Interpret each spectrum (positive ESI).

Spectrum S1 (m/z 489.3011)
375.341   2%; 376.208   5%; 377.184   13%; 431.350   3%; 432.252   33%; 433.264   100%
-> Best ion formula, uncertain: C29H44O4P+. What was isolated is the M+2 isotope of that ion. (p = 0.52). RT = 918 s

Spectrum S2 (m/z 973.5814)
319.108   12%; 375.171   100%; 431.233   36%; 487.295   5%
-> Best ion formula, uncertain: C58H87O8P2+. (p = 0.83). RT = 802 s.
Chance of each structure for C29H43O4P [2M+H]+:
- 0.30 CC(C)(C)c1cc2c(c(C(C)(C)C)c1)OP(=O)(O)Oc1c(cc(C(C)(C)C)cc1C(C)(C)C)C2
- 0.70 none of these
Peak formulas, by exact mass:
- 319.108 C17H20O4P+
- 375.171 C21H28O4P+

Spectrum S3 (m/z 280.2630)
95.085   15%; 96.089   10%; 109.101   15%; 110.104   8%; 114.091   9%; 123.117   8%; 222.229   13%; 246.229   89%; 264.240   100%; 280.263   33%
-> Best ion formula, uncertain: C18H34NO+. A better scan would help confirm this. Much of the strong signal is not assigned to this ion. RT = 764 s

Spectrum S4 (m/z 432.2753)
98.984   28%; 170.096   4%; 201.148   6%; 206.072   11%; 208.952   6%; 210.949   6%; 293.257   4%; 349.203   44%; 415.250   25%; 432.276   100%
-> Neutral losses: NH3 to 415.250. Low-mass fragments fit 170.096 C12H12N+. RT = 709 s

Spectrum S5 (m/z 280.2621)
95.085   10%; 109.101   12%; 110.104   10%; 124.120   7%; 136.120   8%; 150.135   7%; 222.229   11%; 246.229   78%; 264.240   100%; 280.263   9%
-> Ion formula C18H34NO+; adduct and structure open. A better scan would help confirm this. Much of the strong signal is not assigned to this ion. RT = 692 s

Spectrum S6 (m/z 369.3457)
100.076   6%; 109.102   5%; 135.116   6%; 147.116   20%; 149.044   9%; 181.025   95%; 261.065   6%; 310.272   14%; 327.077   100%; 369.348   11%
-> Low-mass fragments fit 147.116 C11H15+, 135.116 C10H15+, 100.076 C5H10NO+. RT = 732 s

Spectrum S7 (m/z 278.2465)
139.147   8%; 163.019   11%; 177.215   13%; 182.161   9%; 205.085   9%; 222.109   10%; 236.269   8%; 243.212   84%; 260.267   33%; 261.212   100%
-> Best ion formula, uncertain: C18H32NO+. A better scan would help confirm this. Much of the strong signal is not assigned to this ion. RT = 810 s

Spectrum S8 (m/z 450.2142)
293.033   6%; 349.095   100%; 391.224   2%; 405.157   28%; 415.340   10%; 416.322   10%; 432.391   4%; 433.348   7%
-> Neutral losses: C2H7N to 405.157. Ranked ion formulas (unconfirmed): C20H38NO6P2+ (57% of fragment height). RT = 707 s

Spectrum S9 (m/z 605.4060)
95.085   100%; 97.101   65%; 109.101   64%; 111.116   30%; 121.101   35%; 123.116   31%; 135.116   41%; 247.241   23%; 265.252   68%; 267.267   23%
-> Low-mass fragments fit 135.116 C10H15+, 123.116 C9H15+, 121.101 C9H13+, 111.116 C8H15+, 109.101 C8H13+, 97.101 C7H13+, 95.085 C7H11+. Ranked ion formulas (unconfirmed): C32H61O8S+ (97% of fragment height). RT = 900 s

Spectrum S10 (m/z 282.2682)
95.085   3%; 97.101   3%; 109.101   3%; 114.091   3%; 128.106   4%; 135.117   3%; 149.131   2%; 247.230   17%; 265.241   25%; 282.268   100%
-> Neutral losses: NH3 to 265.241. RT = 755 s

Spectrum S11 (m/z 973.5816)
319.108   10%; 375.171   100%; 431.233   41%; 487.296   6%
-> Best ion formula, uncertain: C58H87O8P2+. (p = 0.83). RT = 861 s.
Chance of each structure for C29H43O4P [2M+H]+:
- 0.30 CC(C)(C)c1cc2c(c(C(C)(C)C)c1)OP(=O)(O)Oc1c(cc(C(C)(C)C)cc1C(C)(C)C)C2
- 0.70 none of these
Peak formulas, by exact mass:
- 319.108 C17H20O4P+
- 375.171 C21H28O4P+

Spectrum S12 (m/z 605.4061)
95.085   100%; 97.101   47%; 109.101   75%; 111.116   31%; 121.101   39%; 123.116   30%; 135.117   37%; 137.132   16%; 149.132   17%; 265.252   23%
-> Low-mass fragments fit 149.132 C11H17+, 137.132 C10H17+, 135.117 C10H15+, 123.116 C9H15+, 121.101 C9H13+, 111.116 C8H15+, 109.101 C8H13+, 97.101 C7H13+, 95.085 C7H11+. RT = 838 s

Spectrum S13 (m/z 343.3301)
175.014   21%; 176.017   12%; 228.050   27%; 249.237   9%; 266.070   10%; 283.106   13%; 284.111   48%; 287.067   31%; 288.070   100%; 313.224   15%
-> Best ion formula, uncertain: C20H43N2O2+. A better scan would help confirm this. Much of the strong signal is not assigned to this ion. RT = 694 s

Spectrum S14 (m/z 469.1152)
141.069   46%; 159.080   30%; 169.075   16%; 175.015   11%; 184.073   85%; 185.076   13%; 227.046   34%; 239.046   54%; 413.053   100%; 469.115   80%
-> Neutral losses: C4H8 to 413.053. Low-mass fragments fit 141.069 C11H9+. RT = 717 s

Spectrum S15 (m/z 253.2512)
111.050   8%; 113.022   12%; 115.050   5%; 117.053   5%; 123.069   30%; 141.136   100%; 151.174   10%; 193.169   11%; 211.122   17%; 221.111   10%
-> Ion formula C17H33O+; adduct and structure open. A better scan would help confirm this. Much of the strong signal is not assigned to this ion. RT = 895 s

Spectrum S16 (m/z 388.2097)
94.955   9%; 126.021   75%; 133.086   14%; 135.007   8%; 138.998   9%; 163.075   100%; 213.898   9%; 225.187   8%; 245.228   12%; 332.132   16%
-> Ion formula C22H30NO5+; adduct and structure open. A better scan would help confirm this. (p = 0.98). RT = 711 s.
Peak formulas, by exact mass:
- 163.075 C10H11O2+

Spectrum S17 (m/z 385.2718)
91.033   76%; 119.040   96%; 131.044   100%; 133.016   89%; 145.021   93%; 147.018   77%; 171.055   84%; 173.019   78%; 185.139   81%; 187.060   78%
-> Ion formula C25H37O3+; adduct and structure open. A better scan would help confirm this. Much of the strong signal is not assigned to this ion. RT = 874 s

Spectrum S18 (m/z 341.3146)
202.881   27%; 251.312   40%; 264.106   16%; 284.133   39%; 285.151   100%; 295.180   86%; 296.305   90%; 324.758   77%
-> Best ion formula, uncertain: C20H41N2O2+. A better scan would help confirm this. RT = 743 s

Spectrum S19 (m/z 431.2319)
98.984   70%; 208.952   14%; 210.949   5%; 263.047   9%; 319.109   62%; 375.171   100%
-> Neutral losses: C4H8 to 375.171. Ranked ion formulas (unconfirmed): C25H36O4P+ (75% of fragment height). RT = 789 s

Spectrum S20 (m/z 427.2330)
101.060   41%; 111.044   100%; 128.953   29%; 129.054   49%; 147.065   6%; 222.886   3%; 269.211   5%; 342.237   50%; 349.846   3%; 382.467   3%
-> Low-mass fragments fit 129.054 C6H9O3+, 111.044 C6H7O2+, 101.060 C5H9O2+. RT = 758 s

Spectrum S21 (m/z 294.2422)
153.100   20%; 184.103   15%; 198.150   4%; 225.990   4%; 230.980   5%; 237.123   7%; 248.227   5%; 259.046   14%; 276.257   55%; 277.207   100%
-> Best ion formula, uncertain: C18H32NO2+. A better scan would help confirm this. Much of the strong signal is not assigned to this ion. RT = 768 s

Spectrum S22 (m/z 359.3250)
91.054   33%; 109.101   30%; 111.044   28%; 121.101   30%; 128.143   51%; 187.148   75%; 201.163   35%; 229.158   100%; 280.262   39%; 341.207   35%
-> Low-mass fragments fit 128.143 C8H18N+, 121.101 C9H13+, 109.101 C8H13+, 91.054 C7H7+. Possible markers: 91.054 (benzyl or tropylium). RT = 729 s

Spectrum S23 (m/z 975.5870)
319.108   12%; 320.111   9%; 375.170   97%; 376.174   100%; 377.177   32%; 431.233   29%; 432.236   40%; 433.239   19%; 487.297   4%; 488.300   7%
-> Best ion formula, uncertain: C58H87O8P2+. What was isolated is the M+2 isotope of that ion. RT = 916 s

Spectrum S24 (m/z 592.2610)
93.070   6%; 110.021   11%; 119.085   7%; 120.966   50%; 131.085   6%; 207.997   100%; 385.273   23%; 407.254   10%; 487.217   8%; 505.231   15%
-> Likely the lipid LPS 22:6 (C28H44NO9P, [M+Na]+). (p = 0.79). RT = 701 s.
Peak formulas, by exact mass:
- 93.070 C7H9+
- 110.021 C3H5NNaO2+
- 119.085 C9H11+
- 131.085 C10H11+
- 207.997 C3H8NNaO6P+
- 385.273 C25H37O3+
- 505.231 C25H39NaO7P+ (C3H5NO2 lost)

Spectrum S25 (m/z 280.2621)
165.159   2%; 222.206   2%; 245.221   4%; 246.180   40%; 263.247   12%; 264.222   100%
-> Ion formula C18H34NO+; adduct and structure open. A better scan would help confirm this. Much of the strong signal is not assigned to this ion. RT = 693 s

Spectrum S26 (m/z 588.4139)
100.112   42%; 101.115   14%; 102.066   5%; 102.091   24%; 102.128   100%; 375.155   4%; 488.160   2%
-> Low-mass fragments fit 102.128 C6H16N+, 102.091 C5H12NO+, 102.066 C3H8N3O+, 100.112 C6H14N+. RT = 811 s

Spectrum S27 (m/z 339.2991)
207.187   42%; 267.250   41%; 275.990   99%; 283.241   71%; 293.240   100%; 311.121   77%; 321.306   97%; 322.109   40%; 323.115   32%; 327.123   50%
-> Best ion formula, uncertain: C20H39N2O2+. A better scan would help confirm this. Much of the strong signal is not assigned to this ion. RT = 717 s

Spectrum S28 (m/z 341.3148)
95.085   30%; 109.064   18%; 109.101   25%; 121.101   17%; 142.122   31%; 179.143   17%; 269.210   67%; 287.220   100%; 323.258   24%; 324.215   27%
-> Low-mass fragments fit 142.122 C8H16NO+, 121.101 C9H13+, 109.101 C8H13+, 95.085 C7H11+. RT = 680 s

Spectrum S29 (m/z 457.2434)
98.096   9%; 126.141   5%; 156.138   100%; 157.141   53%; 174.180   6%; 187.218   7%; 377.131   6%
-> Low-mass fragments fit 156.138 C9H18NO+, 98.096 C6H12N+. RT = 683 s

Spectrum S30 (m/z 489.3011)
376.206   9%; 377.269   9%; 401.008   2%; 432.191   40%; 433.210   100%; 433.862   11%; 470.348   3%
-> Best ion formula, uncertain: C29H44O4P+. What was isolated is the M+2 isotope of that ion. RT = 796 s

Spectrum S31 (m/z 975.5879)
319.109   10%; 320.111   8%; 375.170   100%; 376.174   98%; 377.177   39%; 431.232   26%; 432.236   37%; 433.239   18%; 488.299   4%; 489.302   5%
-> Best ion formula, uncertain: C58H87O8P2+. What was isolated is the M+2 isotope of that ion. (p = 0.76). RT = 812 s

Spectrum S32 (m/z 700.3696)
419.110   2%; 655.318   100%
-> Unknown. RT = 907 s

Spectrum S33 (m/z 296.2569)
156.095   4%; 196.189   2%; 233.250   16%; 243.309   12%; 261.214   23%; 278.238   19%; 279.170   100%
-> Best ion formula, uncertain: C18H34NO2+. Much of the strong signal is not assigned to this ion. RT = 892 s

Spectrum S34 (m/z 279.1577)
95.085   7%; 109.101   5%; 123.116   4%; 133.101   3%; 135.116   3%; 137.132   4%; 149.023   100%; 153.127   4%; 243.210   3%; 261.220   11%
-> Ion C16H23O4+, likely [M+H]+ of C16H22O4; structure open. Class: Benzene and substituted derivatives. (p = 0.95). RT = 799 s.
Chance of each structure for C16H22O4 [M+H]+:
- 0.30 Dibutyl phthalate, CCCCOC(=O)c1ccccc1C(=O)OCCCC
- 0.07 Diisobutyl phthalate, CC(C)COC(=O)c1ccccc1C(=O)OCC(C)C
- 0.05 MEHP, CCCCC(CC)COC(=O)c1ccccc1C(=O)O
- 0.58 none of these
Peak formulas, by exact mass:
- 95.085 C7H11+ (C9H12O4 lost)
- 109.101 C8H13+ (C8H10O4 lost)
- 149.023 C8H5O3+ (C8H18O lost)
- 153.127 C10H17O+ (C6H6O3 lost)

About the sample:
Species: Mus musculus
Acquired on: LTQ Orbitrap Velos
Run details: method: LC-MS/MS lipidomics, positive mode, C18 150 mm; extract: MPLEx chloroform/methanol, lipid phase; material: brain cortex; strain: C57BL/6J; treatment: wild-type West Nile virus; time: 6 days
Dataset: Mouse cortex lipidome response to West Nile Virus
Keywords: omics, lipidomics, WNV
